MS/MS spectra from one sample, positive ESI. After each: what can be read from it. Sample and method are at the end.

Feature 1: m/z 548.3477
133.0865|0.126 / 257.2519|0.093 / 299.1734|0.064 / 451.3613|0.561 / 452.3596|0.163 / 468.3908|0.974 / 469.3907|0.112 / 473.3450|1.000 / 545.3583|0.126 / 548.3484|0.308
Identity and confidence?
Tentative composition C24H54NO10S+. A better scan would help confirm this. tR 345 s.

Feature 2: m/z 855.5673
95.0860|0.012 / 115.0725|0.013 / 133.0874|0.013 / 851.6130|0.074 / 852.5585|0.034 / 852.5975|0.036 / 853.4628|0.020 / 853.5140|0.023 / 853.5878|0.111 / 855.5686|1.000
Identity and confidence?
Fragments with one fitting formula: 95.0860 C7H11+. No confident formula. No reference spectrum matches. tR 360 s.

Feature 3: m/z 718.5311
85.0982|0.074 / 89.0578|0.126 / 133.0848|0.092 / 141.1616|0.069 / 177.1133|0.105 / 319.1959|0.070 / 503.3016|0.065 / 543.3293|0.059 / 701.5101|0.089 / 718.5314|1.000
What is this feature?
Tentative composition C35H76NO13+. A better scan would help confirm this. tR 362 s.
